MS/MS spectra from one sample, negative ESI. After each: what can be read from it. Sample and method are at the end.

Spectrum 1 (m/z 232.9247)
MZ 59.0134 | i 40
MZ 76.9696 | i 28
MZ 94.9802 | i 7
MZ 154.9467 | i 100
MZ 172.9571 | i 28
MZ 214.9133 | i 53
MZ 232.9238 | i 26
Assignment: Likely inorganic or metal-containing ion. Confidence 0.80. RT = 485 s Energy setting: 35.

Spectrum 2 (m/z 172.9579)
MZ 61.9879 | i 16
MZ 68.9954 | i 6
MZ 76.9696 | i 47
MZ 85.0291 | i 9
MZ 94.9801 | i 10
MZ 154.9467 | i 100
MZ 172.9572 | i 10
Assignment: Likely inorganic or metal-containing ion. Confidence 0.80. RT = 483 s Energy setting: 35.

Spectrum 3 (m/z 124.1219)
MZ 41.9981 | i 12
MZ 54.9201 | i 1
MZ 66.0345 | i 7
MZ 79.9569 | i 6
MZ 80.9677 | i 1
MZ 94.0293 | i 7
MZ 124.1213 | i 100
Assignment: No annotation. RT = 480 s Energy setting: 35.

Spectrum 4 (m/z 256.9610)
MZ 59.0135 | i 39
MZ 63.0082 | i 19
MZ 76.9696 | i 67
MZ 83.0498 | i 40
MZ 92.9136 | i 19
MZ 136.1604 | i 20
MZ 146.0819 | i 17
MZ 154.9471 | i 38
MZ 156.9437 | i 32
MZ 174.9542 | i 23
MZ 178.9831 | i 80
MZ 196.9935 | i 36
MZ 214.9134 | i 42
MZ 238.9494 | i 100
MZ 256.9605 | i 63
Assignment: Likely inorganic or metal-containing ion. Confidence 0.80. The spectrum may be mixed. RT = 484 s Energy setting: 35.

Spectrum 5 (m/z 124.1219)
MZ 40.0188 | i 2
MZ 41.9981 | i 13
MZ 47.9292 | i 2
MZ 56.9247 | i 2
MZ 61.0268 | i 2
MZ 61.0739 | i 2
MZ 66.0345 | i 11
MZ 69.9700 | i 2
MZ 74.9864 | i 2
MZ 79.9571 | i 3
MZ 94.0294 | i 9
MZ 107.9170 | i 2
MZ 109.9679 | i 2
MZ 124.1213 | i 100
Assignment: No confident match or formula. RT = 485 s Energy setting: 35.

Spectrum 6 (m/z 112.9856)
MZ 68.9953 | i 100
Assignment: [M-H]- of C2HF3O2, probably Trifluoroacetic acid, O=C(O)C(F)(F)F. Likely class: Carboxylic acids and derivatives. Confidence 0.76. RT = 480 s Energy setting: 35.
Ranked candidates for C2HF3O2 [M-H]-: 0.76 Trifluoroacetic acid, O=C(O)C(F)(F)F; 0.24 not listed
Annotated peaks: 68.9953: CF3- (loss of CO2)

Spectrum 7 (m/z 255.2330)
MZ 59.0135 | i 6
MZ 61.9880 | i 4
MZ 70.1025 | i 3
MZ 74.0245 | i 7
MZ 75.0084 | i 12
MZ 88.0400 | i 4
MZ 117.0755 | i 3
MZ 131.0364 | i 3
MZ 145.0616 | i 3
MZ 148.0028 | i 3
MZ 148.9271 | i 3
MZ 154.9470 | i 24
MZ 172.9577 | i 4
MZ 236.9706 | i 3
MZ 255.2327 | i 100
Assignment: Ion formula probably C16H31O2-. RT = 479 s Energy setting: 35.

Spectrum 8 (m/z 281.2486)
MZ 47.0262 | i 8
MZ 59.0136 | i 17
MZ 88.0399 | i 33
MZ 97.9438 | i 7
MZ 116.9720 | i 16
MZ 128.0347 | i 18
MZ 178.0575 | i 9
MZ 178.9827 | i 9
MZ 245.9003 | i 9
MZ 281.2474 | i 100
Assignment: Ion formula probably C18H33O2-. This scan alone may not settle the call. RT = 482 s Energy setting: 35.

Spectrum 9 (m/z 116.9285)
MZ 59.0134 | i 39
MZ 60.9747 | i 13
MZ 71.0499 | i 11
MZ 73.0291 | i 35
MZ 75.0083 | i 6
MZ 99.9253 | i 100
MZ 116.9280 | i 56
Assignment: No confident match or formula. The spectrum may be mixed. RT = 483 s Energy setting: 35.

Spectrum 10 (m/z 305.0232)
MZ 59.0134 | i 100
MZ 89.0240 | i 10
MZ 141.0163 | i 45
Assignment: Probably not a sample metabolite as such: salt cluster ion, C8H12O8Na3-. Confidence 0.96. RT = 482 s Energy setting: 35.

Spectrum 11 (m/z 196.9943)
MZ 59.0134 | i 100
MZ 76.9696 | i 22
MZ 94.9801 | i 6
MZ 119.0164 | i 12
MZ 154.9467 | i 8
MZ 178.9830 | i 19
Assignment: Mass differences fit H2O to 178.9830. Formula candidates: C5H9O4S2- (94% of fragment height). Top candidate: [M-H]- of C5H10O4S2. Assuming C5H9O4S2-: main product ions: 178.9830 C5H7O3S2-, 154.9467 C2H3O4S2-, 119.0164 C4H7O2S-, 94.9801 CH3O3S-, 76.9696 CHO2S-, 59.0134 C2H3O2-. RT = 483 s Energy setting: 35.

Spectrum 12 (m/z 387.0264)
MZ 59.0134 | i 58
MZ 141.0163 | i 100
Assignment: Probably not a sample metabolite as such: salt cluster ion, C10H15O10Na4-. Confidence 0.86. RT = 484 s Energy setting: 35.

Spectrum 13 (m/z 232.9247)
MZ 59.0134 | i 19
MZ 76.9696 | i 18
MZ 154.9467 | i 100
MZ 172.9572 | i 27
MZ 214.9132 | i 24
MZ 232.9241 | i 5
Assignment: Likely inorganic or metal-containing ion. Confidence 0.80. RT = 480 s Energy setting: 35.

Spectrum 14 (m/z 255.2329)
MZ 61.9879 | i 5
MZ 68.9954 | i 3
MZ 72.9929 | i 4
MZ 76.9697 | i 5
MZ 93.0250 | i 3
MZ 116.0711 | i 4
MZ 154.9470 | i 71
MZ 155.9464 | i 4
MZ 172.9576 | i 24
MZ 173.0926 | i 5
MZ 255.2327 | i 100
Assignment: Ion formula C16H31O2-; adduct and structure open. RT = 484 s Energy setting: 35.

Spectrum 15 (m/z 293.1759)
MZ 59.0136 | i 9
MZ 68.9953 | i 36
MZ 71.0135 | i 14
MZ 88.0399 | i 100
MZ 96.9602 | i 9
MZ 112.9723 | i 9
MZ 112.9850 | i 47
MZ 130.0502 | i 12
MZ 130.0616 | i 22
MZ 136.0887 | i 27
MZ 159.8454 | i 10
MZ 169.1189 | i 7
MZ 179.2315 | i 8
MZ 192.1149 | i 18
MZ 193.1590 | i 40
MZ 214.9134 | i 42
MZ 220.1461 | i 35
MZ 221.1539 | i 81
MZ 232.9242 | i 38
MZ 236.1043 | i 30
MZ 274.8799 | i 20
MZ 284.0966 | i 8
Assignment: Ion C17H25O4-, likely [M-H]- of C17H26O4; structure open. Some main peaks are unassigned, so the spectrum may be mixed. The spectrum may be mixed. RT = 484 s Energy setting: 35.

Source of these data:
Source: Homo sapiens
MS platform: Thermo Orbitrap Fusion Lumos Tribrid
Material: bone marrow serum
Method: HILIC negative
Treatment: CD19 CAR T cell therapy
Time: day 28 after CAR T infusion
Clinical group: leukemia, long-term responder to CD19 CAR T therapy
Sample metadata: sample source: Bone marrow serum
Project: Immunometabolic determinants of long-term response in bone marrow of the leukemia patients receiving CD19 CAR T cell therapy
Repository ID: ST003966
